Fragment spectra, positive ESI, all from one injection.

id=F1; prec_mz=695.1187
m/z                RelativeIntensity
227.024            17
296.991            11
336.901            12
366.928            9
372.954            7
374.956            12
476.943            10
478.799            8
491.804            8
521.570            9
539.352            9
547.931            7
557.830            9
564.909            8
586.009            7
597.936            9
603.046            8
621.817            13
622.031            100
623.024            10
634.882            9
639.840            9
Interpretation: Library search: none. Ranked ion formulas (unconfirmed): C20H33N4O19P2+ (53% of fragment height). tR 93 s.

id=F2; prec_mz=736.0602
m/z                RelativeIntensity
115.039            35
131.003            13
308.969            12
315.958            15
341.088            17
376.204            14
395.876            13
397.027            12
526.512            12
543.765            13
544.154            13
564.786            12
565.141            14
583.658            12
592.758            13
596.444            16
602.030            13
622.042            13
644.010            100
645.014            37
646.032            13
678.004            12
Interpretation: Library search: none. Formula: undetermined. Fragments with one fitting formula: 115.039 C5H7O3+. tR 822 s.

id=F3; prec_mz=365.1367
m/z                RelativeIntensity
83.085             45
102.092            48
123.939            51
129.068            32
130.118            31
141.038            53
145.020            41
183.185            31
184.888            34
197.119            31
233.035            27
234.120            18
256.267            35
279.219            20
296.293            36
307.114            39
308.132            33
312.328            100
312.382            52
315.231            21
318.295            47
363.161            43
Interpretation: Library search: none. Formula: undetermined. Fragments with one fitting formula: 102.092 C5H12NO+, 83.085 C6H11+. tR 663 s.

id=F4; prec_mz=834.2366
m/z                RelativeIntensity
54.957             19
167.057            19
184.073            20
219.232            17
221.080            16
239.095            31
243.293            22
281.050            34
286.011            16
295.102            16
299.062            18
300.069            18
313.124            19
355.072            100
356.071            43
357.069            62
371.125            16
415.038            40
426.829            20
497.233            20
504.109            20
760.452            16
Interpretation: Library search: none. Formula: undetermined. tR 682 s.

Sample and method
Species named by the depositors: Homo sapiens
Acquired on: maXis
Study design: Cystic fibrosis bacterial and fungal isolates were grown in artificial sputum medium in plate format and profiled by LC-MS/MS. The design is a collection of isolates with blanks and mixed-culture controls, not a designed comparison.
Preparation in this study: Isolates cultured in artificial sputum medium in multiwell plates, extracted and analysed by LC-MS/MS on a maXis qTOF.
Material: culture
Medium: artificial sputum medium
Title: CF Strains ASM Media
Tags: Cystic Fibrosis, isolates, pathogen
